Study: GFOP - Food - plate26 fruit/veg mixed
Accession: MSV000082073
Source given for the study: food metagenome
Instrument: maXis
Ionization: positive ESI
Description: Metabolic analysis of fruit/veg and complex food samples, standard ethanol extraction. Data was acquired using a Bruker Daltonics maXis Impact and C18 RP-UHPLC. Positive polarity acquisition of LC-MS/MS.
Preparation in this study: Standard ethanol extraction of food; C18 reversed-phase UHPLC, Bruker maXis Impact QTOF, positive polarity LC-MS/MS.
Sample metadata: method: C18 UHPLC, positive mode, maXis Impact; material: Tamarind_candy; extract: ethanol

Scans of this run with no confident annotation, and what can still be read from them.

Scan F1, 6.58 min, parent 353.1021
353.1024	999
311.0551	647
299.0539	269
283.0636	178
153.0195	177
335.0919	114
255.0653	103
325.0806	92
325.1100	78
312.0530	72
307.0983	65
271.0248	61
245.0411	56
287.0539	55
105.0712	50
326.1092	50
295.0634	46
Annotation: Likely formula C20H16O6 ([M+H]+, ion C20H17O6+). Class: Isoflavonoids. (p = 0.86).
Ranked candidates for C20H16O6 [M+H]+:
- 0.07 Licoisoflavone B, CC1(C)C=Cc2c(ccc(-c3coc4cc(O)cc(O)c4c3=O)c2O)O1
- 0.06 CC1(C)C=Cc2c(cc3occ(-c4cc(O)cc(O)c4)c(=O)c3c2O)O1
- 0.04 Sophoraisoflavone A, CC1(C)C=Cc2c(O)ccc(-c3coc4cc(O)cc(O)c4c3=O)c2O1
- 0.04 Semilicoisoflavone B, CC1(C)C=Cc2cc(-c3coc4cc(O)cc(O)c4c3=O)cc(O)c2O1
- 0.79 other
Annotated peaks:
- m/z 153.0195 C7H5O4+
- m/z 255.0653 C15H11O4+ (C5H6O2 lost)
- m/z 307.0983 C19H15O4+ (CH2O2 lost)
- m/z 311.0551 C17H11O6+ (C3H6 lost)
- m/z 335.0919 C20H15O5+ (H2O lost)
- m/z 353.1024 C20H17O6+ precursor

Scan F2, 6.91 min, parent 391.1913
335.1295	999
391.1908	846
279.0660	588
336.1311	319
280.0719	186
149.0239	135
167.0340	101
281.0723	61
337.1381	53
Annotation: Tentatively Erysubin F, CC(C)=CCc1cc(-c2coc3c(CC=C(C)C)c(O)ccc3c2=O)ccc1O or a related isomer (C25H26O4, [M+H]+). (p = 0.68).
Annotated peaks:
- m/z 149.0239 C8H5O3+
- m/z 167.0340 C8H7O4+
- m/z 279.0660 C17H11O4+
- m/z 335.1295 C21H19O4+ (C4H8 lost)
- m/z 391.1908 C25H27O4+ precursor

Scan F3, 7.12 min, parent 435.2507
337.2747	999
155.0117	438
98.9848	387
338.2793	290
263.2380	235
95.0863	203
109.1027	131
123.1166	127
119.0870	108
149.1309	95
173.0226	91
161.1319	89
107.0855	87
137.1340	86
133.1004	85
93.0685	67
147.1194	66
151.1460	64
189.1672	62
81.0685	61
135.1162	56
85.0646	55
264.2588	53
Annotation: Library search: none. No formula scored well. Mass differences fit H3PO4 to 337.2747. By mass alone: 123.1166 C9H15+, 107.0855 C8H11+, 95.0863 C7H11+.

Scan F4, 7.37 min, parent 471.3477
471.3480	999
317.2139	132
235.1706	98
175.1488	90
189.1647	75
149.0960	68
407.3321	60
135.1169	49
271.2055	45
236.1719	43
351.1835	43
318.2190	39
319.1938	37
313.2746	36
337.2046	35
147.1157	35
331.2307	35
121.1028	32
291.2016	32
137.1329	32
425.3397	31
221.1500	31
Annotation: The ion is C30H47O4+. (p = 0.99).
Ranked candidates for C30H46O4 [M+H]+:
- 0.08 Obtusilin, CC1CCC2(C(=O)O)CCC3(C)C(=CC(=O)C4C5(C)CCC(O)C(C)(C)C5CCC43C)C2C1C
- 0.07 enoxolone, CC1(C(=O)O)CCC2(C)CCC3(C)C(=CC(=O)C4C5(C)CCC(O)C(C)(C)C5CCC43C)C2C1
- 0.04 CC1(C)CCC2(C(=O)O)CCC3(C)C(=CC(=O)C4C5(C)CCC(O)C(C)(C)C5CCC43C)C2C1
- 0.81 other
Annotated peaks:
- m/z 135.1169 C10H15+
- m/z 137.1329 C10H17+
- m/z 149.0960 C10H13O+
- m/z 175.1488 C13H19+
- m/z 189.1647 C14H21+
- m/z 235.1706 C15H23O2+
- m/z 271.2055 C19H27O+
- m/z 313.2746 C19H37O3+
- m/z 407.3321 C29H43O+ (CH2O2 + H2O lost)
- m/z 471.3480 C30H47O4+ precursor

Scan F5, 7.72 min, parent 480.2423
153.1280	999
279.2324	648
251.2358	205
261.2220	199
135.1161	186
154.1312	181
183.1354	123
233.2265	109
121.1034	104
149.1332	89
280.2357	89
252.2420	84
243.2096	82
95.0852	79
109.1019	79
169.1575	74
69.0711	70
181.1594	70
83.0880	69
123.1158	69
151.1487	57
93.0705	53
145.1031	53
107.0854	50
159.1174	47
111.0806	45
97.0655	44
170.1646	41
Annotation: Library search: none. No formula scored well. By mass alone: 153.1280 C10H17O+, 151.1487 C11H19+, 149.1332 C11H17+, 109.1019 C8H13+, 107.0854 C8H11+, 95.0852 C7H11+, 93.0705 C7H9+.

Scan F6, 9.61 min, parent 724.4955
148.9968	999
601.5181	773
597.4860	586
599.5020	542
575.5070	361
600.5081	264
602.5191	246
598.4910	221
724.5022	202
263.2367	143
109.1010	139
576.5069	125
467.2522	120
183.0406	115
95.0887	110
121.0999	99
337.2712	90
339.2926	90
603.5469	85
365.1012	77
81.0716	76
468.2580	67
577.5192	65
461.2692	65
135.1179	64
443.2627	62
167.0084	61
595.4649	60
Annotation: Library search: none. No formula scored well. By mass alone: 135.1179 C10H15+, 109.1010 C8H13+.

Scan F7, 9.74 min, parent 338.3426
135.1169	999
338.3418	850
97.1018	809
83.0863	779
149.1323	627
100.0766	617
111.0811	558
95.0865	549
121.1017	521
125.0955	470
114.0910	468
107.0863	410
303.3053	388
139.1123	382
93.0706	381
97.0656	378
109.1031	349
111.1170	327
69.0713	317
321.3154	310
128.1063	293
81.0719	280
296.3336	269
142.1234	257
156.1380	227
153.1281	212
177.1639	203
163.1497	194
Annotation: Likely formula C22H43NO ([M+H]+, ion C22H44NO+). (p = 0.96).
Annotated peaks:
- m/z 83.0863 C6H11+
- m/z 93.0706 C7H9+
- m/z 95.0865 C7H11+
- m/z 97.0656 C6H9O+
- m/z 97.1018 C7H13+
- m/z 100.0766 C5H10NO+
- m/z 107.0863 C8H11+
- m/z 111.0811 C7H11O+
- m/z 111.1170 C8H15+
- m/z 114.0910 C6H12NO+
- m/z 121.1017 C9H13+
- m/z 125.0955 C8H13O+
- m/z 135.1169 C10H15+
- m/z 139.1123 C9H15O+
- m/z 142.1234 C8H16NO+
- m/z 149.1323 C11H17+
- m/z 153.1281 C10H17O+
- m/z 156.1380 C9H18NO+
- m/z 177.1639 C13H21+
- m/z 303.3053 C22H39+ (H2O + NH3 lost)
- m/z 321.3154 C22H41O+ (NH3 lost)
- m/z 338.3418 C22H44NO+ precursor

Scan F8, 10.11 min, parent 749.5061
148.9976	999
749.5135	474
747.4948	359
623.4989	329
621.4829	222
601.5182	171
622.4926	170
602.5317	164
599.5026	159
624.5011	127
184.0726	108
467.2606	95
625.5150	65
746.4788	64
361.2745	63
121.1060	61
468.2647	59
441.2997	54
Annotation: Likely formula C41H75O8P ([M+Na]+, ion C41H75NaO8P+). (p = 0.96).
Ranked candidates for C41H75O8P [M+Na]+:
- 0.30 CCCCCC=CCC=CCCCCCCCC(=O)OC(COC(=O)CCCCCCCC=CCCCCCCCC)COP(=O)(O)OCC
- 0.08 CCC=CCC=CCC=CCCCCCCCCCC(=O)OC(COC(=O)CCCCCCCCCCCCCCC)COP(=O)(O)OCC
- 0.04 CCCC=CCC=CCCCCCCCC(=O)OC(COC(=O)CCCCCCCCCC=CCCCCCCCC)COP(=O)(O)OCC
- 0.58 other
Annotated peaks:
- m/z 148.9976 C2H7NaO4P+
- m/z 361.2745 C23H37O3+
- m/z 749.5135 C41H75NaO8P+ precursor
